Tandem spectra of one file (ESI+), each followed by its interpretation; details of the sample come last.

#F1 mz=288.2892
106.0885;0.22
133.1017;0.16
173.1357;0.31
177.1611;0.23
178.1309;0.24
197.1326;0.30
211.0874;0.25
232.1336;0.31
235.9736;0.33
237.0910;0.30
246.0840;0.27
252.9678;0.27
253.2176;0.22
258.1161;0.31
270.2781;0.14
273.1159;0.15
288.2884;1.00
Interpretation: Tentative composition C17H38NO2+. This scan alone may not settle the call. Much of the strong signal is not assigned to this ion. Retention time: 4.9 min.

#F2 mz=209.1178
153.0556;0.10 [C8H9O3+ (loss of C4H8)]
163.0753;0.04 [C10H11O2+ (loss of C2H6O)]
168.0784;0.48 [C9H12O3+•]
169.0811;0.05
178.0976;0.05
194.0946;1.00 [C11H14O3+•]
195.0980;0.10
209.1177;0.70 [C12H17O3+ (precursor)]
Interpretation: [M+H]+ of C12H16O3; best candidate, uncertain: Elemicin, C=CCc1cc(OC)c(OC)c(OC)c1. (p = 0.54). Retention time: 4.9 min.
Structure candidates for C12H16O3 [M+H]+, most likely first: Elemicin, C=CCc1cc(OC)c(OC)c(OC)c1 54%; gamma-Asarone, C=CCc1cc(OC)c(OC)cc1OC 15%; 1,2,3-trimethoxy-4-prop-2-enylbenzene, C=CCc1ccc(OC)c(OC)c1OC 5%; something else 26%

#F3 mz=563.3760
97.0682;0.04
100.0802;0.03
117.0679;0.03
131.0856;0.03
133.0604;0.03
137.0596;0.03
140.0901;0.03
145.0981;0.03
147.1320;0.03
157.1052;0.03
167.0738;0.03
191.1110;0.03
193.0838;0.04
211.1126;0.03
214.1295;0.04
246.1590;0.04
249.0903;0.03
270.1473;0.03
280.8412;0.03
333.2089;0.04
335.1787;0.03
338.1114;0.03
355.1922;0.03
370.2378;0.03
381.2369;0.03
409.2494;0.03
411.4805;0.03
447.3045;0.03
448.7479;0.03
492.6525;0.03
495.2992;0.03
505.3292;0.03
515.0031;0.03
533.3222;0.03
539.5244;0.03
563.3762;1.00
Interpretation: Tentative composition C27H56NaO10+. This ion alone may not settle the call. Retention time: 4.9 min.

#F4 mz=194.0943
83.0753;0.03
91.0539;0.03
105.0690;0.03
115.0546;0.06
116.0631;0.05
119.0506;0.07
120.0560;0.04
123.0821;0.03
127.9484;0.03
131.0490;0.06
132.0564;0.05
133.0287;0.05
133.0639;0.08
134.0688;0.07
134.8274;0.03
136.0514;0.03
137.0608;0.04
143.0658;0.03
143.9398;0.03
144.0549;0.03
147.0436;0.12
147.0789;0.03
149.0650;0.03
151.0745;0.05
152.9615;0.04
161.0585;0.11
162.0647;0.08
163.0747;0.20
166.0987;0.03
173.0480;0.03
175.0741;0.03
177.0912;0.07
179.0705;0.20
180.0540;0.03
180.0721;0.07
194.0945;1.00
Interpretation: Precursor loses CO to 166.0987. By mass alone: 115.0546 C9H7+, 91.0539 C7H7+. No confident formula. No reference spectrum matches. Retention time: 5.0 min.

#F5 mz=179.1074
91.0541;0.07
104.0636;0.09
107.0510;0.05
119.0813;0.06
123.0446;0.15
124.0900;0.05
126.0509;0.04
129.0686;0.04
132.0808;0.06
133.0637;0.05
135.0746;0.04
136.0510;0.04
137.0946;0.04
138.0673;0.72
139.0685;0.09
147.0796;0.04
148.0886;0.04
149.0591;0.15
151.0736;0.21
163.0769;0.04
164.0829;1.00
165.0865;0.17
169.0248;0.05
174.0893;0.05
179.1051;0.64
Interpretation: Precursor loses C4H8 to 123.0446. Tentative formulas, best first: C11H15O2+, score 0.73. Assuming C11H15O2+: fragment formulas: 149.0591 C9H9O2+, 147.0796 C10H11O+, 133.0637 C9H9O+, 123.0446 C7H7O2+, 91.0541 C7H7+. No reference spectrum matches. Retention time: 5.0 min.

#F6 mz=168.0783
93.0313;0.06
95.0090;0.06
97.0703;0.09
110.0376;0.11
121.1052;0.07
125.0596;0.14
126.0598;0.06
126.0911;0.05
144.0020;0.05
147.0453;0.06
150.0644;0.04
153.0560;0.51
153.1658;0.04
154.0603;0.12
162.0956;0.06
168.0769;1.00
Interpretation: Tentative formulas, best first: C5H15NO3P+, score 0.31. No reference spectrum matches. Retention time: 5.0 min.

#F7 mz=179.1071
104.0600;0.04
121.0650;0.05 [C8H9O+ (loss of C3H6O)]
123.0434;0.07 [C7H7O2+ (loss of C4H8)]
134.0691;0.06
136.0490;0.04
138.0686;0.42 [C8H10O2+•]
146.0753;0.04
149.0579;0.06
151.0747;0.10 [C9H11O2+ (loss of C2H4)]
152.0813;0.04
158.0436;0.05
164.0839;1.00 [C10H12O2+•]
165.0825;0.05
179.1080;0.42 [C11H15O2+ (precursor)]
Interpretation: Ion C11H15O2+, likely [M+H]+ of C11H14O2; structure open. This scan alone may not settle the call. (p = 0.84). Retention time: 5.1 min.
Structure candidates for C11H14O2 [M+H]+, most likely first: Methyl eugenol, C=CCc1ccc(OC)c(OC)c1 21%; 2-cyclopropyl-1,3-dimethoxybenzene, COc1cccc(OC)c1C1CC1 7%; 3-(3,5-dimethoxyphenyl)-1-propene, C=CCc1cc(OC)cc(OC)c1 6%; 3-methyleugenol, C=CCc1ccc(O)c(OC)c1C 4%; something else 62%

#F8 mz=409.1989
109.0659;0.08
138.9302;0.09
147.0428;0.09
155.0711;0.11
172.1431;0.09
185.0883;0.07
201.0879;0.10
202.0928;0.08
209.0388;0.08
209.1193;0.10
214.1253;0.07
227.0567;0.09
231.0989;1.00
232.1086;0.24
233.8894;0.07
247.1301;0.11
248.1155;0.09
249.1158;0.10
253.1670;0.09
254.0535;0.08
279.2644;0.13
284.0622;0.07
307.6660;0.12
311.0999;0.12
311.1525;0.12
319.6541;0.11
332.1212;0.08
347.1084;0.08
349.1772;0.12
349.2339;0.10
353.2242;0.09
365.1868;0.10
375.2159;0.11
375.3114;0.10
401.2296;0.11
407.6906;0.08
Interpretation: Precursor loses C2H4O2 to 349.1772. By mass alone: 155.0711 C8H11O3+, 109.0659 C7H9O+. No confident formula. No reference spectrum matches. Retention time: 5.1 min.

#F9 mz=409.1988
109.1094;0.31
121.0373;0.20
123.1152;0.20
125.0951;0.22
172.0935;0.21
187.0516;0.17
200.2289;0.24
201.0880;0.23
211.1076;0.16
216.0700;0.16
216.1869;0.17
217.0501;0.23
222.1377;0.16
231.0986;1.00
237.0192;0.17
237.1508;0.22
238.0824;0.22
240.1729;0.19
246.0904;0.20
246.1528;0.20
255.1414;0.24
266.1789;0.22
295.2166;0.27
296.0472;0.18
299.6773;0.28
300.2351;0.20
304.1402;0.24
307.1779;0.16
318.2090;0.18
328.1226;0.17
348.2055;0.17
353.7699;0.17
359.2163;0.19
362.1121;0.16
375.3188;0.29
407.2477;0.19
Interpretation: Tentative composition C23H30NaO5+. Much of the strong signal is not assigned to this ion. Retention time: 5.1 min.

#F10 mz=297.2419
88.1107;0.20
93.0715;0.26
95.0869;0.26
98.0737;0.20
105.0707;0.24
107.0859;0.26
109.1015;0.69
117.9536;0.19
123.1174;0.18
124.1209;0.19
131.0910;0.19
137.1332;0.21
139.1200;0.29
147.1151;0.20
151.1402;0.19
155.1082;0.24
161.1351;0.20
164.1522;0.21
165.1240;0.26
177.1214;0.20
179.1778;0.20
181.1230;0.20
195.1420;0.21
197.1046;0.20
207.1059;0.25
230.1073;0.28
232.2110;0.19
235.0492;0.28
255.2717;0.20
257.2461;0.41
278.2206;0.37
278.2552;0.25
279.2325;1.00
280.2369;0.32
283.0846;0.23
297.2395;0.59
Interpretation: By mass alone: 137.1332 C10H17+, 123.1174 C9H15+, 109.1015 C8H13+, 107.0859 C8H11+. No confident formula. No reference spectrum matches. Retention time: 5.1 min.

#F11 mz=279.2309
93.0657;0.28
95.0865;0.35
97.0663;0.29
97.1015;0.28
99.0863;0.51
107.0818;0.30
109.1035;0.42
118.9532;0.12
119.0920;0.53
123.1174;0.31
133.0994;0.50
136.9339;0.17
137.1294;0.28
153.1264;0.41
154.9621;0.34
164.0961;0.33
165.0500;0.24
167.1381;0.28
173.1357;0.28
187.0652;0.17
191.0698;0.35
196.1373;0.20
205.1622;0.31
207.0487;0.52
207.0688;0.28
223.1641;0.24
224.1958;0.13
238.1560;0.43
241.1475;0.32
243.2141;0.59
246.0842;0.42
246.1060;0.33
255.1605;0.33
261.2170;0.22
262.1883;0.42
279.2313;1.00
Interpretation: Tentative composition C18H31O2+. This scan alone may not settle the call. Much of the strong signal is not assigned to this ion. Retention time: 5.1 min.

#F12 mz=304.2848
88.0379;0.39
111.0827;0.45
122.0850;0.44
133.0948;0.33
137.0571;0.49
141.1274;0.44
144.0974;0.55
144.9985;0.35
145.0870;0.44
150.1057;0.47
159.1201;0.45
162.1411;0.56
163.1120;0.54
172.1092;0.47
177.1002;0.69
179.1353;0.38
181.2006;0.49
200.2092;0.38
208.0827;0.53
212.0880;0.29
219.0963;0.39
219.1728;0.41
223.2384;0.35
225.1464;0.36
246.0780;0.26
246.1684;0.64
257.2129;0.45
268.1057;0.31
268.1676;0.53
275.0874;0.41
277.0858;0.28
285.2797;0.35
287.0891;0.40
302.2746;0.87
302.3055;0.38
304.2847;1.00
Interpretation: Tentative composition C17H38NO3+. This scan alone may not settle the call. Much of the strong signal is not assigned to this ion. Retention time: 5.1 min.

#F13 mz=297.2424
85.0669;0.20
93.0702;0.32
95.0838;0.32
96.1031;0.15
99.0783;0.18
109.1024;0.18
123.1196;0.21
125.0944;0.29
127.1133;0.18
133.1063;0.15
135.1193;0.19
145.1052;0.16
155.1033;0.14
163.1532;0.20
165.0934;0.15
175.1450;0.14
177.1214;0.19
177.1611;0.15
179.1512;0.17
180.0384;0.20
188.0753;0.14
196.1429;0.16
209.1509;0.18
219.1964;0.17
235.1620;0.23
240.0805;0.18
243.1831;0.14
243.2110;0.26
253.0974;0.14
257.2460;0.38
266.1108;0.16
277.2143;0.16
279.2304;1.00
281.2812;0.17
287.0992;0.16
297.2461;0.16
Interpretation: The ion is C18H33O3+. Much of the strong signal is not assigned to this ion. Retention time: 5.1 min.

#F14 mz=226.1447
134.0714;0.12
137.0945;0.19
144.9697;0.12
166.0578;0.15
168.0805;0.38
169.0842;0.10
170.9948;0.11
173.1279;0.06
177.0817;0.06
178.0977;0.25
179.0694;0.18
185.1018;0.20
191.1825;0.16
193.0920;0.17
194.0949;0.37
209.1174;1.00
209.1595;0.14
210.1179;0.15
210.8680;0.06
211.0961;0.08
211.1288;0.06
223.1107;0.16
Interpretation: The ion is C12H20NO3+. Much of the strong signal is not assigned to this ion. Retention time: 5.1 min.

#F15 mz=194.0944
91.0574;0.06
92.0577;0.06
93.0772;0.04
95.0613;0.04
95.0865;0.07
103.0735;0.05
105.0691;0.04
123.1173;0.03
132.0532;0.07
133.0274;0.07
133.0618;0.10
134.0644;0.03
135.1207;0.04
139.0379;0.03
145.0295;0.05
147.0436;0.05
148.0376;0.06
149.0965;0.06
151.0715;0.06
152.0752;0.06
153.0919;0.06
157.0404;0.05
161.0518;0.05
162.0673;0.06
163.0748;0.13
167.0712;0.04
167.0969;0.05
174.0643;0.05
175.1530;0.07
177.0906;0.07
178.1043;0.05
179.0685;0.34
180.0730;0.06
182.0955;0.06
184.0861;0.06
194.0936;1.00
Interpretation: Precursor loses CH4O to 162.0673. By mass alone: 167.0712 C9H11O3+, 153.0919 C9H13O2+, 149.0965 C10H13O+, 95.0865 C7H11+, 95.0613 C5H7N2+. No confident formula. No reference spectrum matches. Retention time: 5.1 min.

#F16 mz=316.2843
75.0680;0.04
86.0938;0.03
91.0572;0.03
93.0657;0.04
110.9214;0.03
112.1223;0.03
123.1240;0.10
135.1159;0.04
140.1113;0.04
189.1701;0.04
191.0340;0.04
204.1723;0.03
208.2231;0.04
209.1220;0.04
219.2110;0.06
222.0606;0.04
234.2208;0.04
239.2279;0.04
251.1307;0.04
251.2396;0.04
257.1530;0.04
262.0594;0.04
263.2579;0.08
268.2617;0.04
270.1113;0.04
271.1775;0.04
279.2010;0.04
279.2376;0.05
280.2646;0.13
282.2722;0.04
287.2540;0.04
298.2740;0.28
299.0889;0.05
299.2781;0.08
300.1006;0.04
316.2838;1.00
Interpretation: Tentative composition C18H38NO3+. Retention time: 5.1 min.

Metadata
Source: Homo sapiens
Instrument: maXis
Study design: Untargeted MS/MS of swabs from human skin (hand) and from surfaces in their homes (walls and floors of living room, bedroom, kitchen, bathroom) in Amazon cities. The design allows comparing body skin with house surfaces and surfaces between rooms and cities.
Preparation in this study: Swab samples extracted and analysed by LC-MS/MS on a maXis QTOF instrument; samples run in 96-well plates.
Material: skin of right hand
Dataset: Amazon skin and environmental samples
Keywords: Amazon, skin, environment
